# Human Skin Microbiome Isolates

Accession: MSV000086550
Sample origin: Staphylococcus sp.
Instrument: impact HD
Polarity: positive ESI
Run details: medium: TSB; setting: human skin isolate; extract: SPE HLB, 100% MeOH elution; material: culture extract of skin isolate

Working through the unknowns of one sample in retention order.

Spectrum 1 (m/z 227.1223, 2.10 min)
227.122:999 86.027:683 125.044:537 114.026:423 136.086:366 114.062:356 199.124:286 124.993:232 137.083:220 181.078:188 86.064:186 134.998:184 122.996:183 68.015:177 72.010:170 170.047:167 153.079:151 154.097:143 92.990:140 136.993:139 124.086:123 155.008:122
The ion at 114.062 would be the monomer if this is a proton-bound dimer. Formula: undetermined. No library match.

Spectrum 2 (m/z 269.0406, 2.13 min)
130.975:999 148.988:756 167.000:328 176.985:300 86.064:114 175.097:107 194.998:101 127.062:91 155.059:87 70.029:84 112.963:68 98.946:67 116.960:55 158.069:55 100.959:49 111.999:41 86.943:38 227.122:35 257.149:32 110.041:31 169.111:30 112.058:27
Likely inorganic or metal-containing ion. Confidence 0.80.

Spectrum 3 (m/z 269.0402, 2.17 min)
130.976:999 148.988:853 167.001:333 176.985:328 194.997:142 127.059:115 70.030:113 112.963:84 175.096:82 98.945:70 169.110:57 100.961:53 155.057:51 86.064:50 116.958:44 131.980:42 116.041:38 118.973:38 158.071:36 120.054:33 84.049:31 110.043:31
Likely inorganic or metal-containing ion. Confidence 0.80.

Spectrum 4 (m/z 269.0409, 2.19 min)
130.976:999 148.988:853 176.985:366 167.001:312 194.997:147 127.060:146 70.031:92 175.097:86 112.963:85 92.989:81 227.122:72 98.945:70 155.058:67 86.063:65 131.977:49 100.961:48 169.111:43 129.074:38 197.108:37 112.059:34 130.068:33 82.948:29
Likely inorganic or metal-containing ion. Confidence 0.80.

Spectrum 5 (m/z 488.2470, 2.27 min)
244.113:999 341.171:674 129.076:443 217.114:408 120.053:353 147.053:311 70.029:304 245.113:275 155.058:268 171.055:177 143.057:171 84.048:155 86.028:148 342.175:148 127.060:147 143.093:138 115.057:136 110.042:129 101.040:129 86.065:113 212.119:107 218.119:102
Fragments with one fitting formula: 143.093 C5H11N4O+. Formula: undetermined. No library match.

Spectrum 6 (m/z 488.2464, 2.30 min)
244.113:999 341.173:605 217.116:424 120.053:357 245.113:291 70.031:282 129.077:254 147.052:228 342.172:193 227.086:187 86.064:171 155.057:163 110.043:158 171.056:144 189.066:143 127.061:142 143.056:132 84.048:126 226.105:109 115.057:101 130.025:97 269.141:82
Formula: undetermined. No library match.

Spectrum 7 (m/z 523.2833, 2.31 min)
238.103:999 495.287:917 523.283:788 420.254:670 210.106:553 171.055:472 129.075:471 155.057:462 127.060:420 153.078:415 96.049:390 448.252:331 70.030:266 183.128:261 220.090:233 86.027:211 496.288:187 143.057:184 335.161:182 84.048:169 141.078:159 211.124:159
Mass differences fit CO to 495.287, C2H5NO2 to 448.252. Formula: undetermined. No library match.

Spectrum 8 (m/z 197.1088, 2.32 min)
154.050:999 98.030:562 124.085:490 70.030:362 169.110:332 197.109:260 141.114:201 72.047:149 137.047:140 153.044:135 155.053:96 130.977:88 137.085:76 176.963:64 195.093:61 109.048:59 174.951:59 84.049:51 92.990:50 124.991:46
Formula: undetermined. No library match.

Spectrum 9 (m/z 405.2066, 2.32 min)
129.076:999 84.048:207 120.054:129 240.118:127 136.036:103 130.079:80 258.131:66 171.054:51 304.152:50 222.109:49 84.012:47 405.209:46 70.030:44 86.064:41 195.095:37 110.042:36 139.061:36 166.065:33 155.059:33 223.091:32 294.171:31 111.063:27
Reads as magnesium adduct ion (MgC14H34N2O8Na+). Confidence 0.58.

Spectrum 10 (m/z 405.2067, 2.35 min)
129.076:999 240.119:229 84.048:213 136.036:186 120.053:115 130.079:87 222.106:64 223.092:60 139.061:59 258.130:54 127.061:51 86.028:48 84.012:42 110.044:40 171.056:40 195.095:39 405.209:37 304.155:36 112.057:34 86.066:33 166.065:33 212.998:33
Reads as magnesium adduct ion (MgC14H34N2O8Na+). Confidence 0.58.

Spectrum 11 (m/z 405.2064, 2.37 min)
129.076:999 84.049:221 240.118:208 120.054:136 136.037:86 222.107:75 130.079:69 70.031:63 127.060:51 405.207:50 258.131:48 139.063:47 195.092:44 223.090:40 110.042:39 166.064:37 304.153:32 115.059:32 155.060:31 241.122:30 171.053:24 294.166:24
Reads as magnesium adduct ion (MgC14H34N2O8Na+). Confidence 0.58.

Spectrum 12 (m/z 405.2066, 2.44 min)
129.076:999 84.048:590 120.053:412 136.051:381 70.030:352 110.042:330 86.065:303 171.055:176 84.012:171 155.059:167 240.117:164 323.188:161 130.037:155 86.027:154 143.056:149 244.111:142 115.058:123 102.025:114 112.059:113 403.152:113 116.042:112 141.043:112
Formula: undetermined. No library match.

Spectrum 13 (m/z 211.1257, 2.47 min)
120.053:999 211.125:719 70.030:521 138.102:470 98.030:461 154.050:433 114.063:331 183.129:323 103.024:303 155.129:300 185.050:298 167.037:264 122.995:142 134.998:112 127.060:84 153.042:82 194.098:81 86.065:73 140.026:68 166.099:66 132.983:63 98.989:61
Formula: undetermined. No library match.

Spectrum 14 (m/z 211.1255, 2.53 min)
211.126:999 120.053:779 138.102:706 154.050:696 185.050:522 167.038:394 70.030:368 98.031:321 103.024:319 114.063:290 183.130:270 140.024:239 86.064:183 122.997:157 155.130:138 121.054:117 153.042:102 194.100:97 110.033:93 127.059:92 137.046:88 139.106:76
Mass differences fit NH3 to 194.100, CO to 183.130. Formula: undetermined. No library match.

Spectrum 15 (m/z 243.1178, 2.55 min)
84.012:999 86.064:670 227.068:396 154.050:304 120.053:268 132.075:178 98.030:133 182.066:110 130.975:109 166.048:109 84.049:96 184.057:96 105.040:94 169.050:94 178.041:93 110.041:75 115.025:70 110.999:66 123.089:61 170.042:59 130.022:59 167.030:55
Formula: undetermined. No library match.

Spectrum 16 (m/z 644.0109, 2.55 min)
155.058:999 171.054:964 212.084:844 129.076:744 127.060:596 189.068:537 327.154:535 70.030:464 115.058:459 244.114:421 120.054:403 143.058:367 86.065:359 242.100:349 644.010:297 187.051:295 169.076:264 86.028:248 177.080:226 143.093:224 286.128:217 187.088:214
Fragments with one fitting formula: 143.093 C5H11N4O+. Formula: undetermined. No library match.

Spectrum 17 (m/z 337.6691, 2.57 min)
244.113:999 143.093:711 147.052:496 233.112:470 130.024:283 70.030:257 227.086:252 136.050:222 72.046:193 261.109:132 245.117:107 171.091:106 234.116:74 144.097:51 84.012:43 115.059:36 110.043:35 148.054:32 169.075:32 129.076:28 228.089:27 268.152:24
Fragments with one fitting formula: 136.050 C6H6N3O+. Formula: undetermined. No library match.

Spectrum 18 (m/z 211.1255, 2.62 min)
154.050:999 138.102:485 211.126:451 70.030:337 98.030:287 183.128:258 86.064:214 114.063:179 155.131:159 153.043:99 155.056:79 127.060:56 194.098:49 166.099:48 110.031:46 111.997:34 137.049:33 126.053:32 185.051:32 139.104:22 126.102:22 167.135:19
Formula: undetermined. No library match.

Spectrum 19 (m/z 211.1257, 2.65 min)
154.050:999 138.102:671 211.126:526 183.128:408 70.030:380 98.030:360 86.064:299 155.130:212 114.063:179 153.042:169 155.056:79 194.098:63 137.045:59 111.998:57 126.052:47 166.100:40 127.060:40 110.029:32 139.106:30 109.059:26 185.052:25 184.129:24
Formula: undetermined. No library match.

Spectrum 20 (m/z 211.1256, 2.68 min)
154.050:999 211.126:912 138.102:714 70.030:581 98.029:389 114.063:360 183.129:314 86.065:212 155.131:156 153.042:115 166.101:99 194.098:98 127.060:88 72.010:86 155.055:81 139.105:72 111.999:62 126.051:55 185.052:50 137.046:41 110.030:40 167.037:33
Formula: undetermined. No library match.

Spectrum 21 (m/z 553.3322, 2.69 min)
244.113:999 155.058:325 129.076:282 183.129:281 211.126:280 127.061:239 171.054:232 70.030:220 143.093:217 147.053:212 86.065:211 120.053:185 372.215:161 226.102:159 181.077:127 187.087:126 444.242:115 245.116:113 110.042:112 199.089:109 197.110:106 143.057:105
Fragments with one fitting formula: 143.093 C5H11N4O+. Formula: undetermined. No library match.

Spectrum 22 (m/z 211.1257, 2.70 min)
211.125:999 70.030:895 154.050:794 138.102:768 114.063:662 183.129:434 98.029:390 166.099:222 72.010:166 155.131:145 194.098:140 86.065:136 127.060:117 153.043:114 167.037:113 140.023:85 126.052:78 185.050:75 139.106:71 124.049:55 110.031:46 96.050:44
Mass differences fit NH3 to 194.098. Formula: undetermined. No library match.
